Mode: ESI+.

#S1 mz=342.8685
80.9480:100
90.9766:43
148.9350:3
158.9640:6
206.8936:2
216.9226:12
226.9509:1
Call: Reads as inorganic or metal-containing ion. Elutes at 0.3 min.

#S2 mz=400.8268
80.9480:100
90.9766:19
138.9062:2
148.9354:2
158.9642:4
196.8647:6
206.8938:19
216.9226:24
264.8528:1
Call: Reads as inorganic or metal-containing ion. Elutes at 0.3 min.

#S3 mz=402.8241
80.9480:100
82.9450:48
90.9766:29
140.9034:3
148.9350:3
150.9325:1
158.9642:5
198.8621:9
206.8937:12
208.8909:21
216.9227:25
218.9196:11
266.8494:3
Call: Reads as inorganic or metal-containing ion. Elutes at 0.3 min.

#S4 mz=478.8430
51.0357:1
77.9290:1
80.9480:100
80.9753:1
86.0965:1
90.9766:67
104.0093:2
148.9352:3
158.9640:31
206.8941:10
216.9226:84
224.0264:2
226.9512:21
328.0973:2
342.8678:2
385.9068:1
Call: Reads as inorganic or metal-containing ion. Elutes at 0.4 min.

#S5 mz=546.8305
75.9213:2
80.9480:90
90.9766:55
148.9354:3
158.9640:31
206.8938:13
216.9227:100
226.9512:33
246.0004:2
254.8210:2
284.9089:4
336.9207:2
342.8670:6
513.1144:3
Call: Reads as inorganic or metal-containing ion. Elutes at 0.4 min.

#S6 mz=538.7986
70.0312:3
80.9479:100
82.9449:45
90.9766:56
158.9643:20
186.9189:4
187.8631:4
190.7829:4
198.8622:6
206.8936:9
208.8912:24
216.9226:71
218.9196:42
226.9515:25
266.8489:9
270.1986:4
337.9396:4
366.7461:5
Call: Reads as inorganic or metal-containing ion. Elutes at 0.4 min.

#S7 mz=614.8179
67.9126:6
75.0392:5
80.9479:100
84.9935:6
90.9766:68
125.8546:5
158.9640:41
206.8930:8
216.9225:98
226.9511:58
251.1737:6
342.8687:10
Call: Reads as inorganic or metal-containing ion. Elutes at 0.4 min.

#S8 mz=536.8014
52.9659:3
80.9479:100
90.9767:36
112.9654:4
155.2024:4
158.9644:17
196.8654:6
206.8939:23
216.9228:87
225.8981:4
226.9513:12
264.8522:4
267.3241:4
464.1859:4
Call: Reads as inorganic or metal-containing ion. Elutes at 0.4 min.

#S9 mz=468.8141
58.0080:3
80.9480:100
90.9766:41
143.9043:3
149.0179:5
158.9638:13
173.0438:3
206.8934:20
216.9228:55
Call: Reads as inorganic or metal-containing ion. Elutes at 0.4 min.

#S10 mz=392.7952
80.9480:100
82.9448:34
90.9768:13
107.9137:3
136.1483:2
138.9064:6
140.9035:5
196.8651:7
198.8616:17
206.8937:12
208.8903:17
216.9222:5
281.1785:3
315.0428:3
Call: Reads as inorganic or metal-containing ion. Elutes at 0.4 min.

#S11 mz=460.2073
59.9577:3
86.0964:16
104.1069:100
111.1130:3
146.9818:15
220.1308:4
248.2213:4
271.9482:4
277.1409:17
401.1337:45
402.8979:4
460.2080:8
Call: C19H36NNaO8P+; most likely C19H36NO8P as [M+Na]+. No structure assigned. Likely class: Glycerophospholipids. Elutes at 3.2 min.
Assigned peaks: 86.0964: C5H12N+; 104.1069: C5H14NO+; 146.9818: C2H5NaO4P+; 277.1409: C14H22NaO4+; 401.1337: C16H27NaO8P+ (loss of C3H9N); 460.2080: precursor

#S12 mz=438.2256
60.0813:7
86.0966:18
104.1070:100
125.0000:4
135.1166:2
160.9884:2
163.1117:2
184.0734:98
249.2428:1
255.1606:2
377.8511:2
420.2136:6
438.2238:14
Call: C19H37NO8P+; most likely C19H36NO8P as [M+H]+. No structure assigned. Elutes at 3.3 min.
Assigned peaks: 60.0813: C3H10N+; 86.0966: C5H12N+; 104.1070: C5H14NO+; 125.0000: C2H6O4P+; 184.0734: C5H15NO4P+; 420.2136: C19H35NO7P+ (loss of H2O); 438.2238: precursor

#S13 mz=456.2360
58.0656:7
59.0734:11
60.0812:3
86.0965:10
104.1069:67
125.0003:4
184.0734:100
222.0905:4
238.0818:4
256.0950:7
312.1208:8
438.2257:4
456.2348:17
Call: C19H39NO9P+; most likely C19H38NO9P as [M+H]+. No structure assigned. Likely class: Glycerophospholipids. Elutes at 3.5 min.
Assigned peaks: 58.0656: C3H8N+; 86.0965: C5H12N+; 104.1069: C5H14NO+; 125.0003: C2H6O4P+; 184.0734: C5H15NO4P+; 222.0905: C15H12NO+; 256.0950: C8H19NO6P+; 312.1208: C11H23NO7P+; 456.2348: precursor
Possible structures for C19H38NO9P [M+H]+ (probability): CCOC(=O)CCCCCCCC(=O)OCC(O)COP(=O)([O-])OCC[N+](C)(C)C (in silico), p=0.13; other, p=0.87

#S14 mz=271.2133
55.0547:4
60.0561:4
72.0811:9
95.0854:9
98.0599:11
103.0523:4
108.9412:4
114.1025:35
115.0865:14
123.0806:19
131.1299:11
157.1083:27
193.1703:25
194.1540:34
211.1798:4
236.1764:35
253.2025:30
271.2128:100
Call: C13H27N4O2+; most likely C13H26N4O2 as [M+H]+. No structure assigned. Elutes at 4.2 min.
Assigned peaks: 55.0547: C4H7+; 72.0811: C4H10N+; 95.0854: C7H11+; 98.0599: C5H8NO+; 114.1025: C5H12N3+; 115.0865: C5H11N2O+; 123.0806: C8H11O+; 131.1299: C5H15N4+; 157.1083: C6H13N4O+; 193.1703: C12H21N2+ (loss of CH6N2O2); 194.1540: C12H20NO+ (loss of CH7N3O); 211.1798: C12H23N2O+ (loss of CH4N2O); 236.1764: C13H22N3O+ (loss of H2O + NH3); 253.2025: C13H25N4O+ (loss of H2O); 271.2128: precursor

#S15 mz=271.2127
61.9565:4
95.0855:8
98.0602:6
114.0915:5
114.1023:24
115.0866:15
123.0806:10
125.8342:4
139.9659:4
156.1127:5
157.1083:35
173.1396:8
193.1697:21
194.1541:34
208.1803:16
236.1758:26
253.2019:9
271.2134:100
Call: C13H27N4O2+; most likely C13H26N4O2 as [M+H]+. No structure assigned. Elutes at 4.6 min.
Assigned peaks: 95.0855: C7H11+; 98.0602: C5H8NO+; 114.0915: C6H12NO+; 114.1023: C5H12N3+; 115.0866: C5H11N2O+; 123.0806: C8H11O+; 156.1127: C7H14N3O+; 157.1083: C6H13N4O+; 173.1396: C7H17N4O+ (loss of C6H10O); 193.1697: C12H21N2+ (loss of CH6N2O2); 194.1541: C12H20NO+ (loss of CH7N3O); 208.1803: C12H22N3+ (loss of CH5NO2); 236.1758: C13H22N3O+ (loss of H2O + NH3); 253.2019: C13H25N4O+ (loss of H2O); 271.2134: precursor

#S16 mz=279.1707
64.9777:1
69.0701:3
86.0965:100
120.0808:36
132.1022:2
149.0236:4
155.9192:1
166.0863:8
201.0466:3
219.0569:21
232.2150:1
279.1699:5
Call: Likely H-Leu-Phe-OH, CC(C)CC(N)C(=O)NC(Cc1ccccc1)C(=O)O or a close isomer (C15H22N2O3, [M+H]+). Elutes at 4.8 min.
Assigned peaks: 86.0965: C5H12N+; 120.0808: C8H10N+; 166.0863: C9H12NO2+; 279.1699: precursor
Possible structures for C15H22N2O3 [M+H]+ (probability): H-Leu-Phe-OH, CC(C)CC(N)C(=O)NC(Cc1ccccc1)C(=O)O, p=0.26; H-Ile-Phe, CCC(C)C(N)C(=O)NC(Cc1ccccc1)C(=O)O, p=0.06; other, p=0.68

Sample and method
Source given for the study: environmental samples
Instrument: Q Exactive
Method: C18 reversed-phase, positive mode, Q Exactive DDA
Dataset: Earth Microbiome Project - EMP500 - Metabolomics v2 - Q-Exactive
